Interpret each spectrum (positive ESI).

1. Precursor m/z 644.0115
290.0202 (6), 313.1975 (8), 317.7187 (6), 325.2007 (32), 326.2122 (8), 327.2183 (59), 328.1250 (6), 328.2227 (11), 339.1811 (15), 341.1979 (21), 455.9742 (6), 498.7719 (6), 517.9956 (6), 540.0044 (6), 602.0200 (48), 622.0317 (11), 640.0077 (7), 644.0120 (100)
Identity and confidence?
Reads as inorganic or metal-containing ion. A better scan would help confirm this. Confidence 0.78. It comes off at 4 s.

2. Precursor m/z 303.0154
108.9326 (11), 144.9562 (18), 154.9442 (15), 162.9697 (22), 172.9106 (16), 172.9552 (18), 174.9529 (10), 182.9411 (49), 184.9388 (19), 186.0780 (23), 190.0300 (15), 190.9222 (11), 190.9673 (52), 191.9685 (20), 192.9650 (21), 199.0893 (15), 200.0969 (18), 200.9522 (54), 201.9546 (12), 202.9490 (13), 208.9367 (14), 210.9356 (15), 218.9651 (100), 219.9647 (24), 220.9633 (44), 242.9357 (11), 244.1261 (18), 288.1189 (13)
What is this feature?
Reads as inorganic or metal-containing ion. A better scan would help confirm this. Confidence 0.78. It comes off at 13 s.

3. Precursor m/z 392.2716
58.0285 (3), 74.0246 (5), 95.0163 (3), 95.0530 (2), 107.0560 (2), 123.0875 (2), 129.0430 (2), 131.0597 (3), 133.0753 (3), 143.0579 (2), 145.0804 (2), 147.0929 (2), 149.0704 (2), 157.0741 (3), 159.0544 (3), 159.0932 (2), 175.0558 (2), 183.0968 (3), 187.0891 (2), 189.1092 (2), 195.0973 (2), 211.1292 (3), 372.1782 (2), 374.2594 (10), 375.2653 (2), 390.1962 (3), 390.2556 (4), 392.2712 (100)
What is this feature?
Neutral losses: H2O to 374.2594. Small ions: 58.0285 C2H4NO+. It comes off at 23 s.

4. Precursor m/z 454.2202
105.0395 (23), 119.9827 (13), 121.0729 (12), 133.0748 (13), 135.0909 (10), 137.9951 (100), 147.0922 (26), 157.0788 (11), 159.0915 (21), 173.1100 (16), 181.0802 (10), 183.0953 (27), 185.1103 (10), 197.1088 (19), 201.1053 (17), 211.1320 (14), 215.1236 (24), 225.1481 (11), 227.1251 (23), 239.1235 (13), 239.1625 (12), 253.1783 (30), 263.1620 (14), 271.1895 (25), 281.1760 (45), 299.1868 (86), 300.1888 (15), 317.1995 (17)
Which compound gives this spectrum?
Small ions: 159.0915 C10H11N2+, 147.0922 C9H11N2+. Possible markers: 159.0915 (tryptophan immonium). It comes off at 24 s.

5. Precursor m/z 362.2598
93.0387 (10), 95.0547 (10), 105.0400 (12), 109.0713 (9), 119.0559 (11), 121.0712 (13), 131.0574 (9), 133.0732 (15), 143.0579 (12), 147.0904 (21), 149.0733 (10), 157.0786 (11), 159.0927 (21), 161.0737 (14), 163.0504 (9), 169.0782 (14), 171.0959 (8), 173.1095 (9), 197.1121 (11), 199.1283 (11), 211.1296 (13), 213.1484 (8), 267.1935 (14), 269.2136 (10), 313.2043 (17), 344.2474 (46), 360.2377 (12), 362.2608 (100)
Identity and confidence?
Neutral losses: H2O to 344.2474. It comes off at 35 s.

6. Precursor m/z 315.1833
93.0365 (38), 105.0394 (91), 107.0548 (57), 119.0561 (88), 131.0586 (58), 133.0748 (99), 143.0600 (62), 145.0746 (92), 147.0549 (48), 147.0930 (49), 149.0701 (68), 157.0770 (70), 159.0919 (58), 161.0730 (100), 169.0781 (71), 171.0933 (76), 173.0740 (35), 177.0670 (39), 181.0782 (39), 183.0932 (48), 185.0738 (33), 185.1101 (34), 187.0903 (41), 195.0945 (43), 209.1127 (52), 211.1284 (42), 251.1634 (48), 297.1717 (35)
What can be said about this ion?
Neutral losses: H2O to 297.1717. Small ions: 159.0919 C10H11N2+, 143.0600 C9H7N2+. Possible markers: 159.0919 (tryptophan immonium). It comes off at 36 s.

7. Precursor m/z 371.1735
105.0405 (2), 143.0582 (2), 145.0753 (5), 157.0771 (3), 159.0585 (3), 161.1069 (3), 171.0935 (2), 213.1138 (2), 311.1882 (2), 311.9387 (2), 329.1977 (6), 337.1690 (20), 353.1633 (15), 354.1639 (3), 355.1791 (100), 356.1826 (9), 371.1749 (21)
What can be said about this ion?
Neutral losses: H2O to 353.1633. Formula candidates: C15H31O8S+ 0.18. It comes off at 37 s.

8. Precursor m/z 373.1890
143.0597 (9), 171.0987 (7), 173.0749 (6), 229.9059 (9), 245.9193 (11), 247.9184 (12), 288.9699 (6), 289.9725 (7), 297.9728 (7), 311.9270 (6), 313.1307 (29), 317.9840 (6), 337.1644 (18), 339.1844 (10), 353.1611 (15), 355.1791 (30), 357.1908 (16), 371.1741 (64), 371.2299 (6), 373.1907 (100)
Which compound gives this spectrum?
Formula candidates: C17H30N2O5P+ 0.08. It comes off at 53 s.

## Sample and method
Species: Sarcophyton glaucum
Instrument: maXis
Material: soft coral crude extract
Strain: S. glaucum clade F
Latitude and longitude as deposited: 7.27 N, 134.53 E
Setting: Short Drop-Off
Extract: dichloromethane-methanol (1:1)
Method: C18 reverse phase, ESI positive, maXis
Data set: Sarcophyton coral samples from Palau
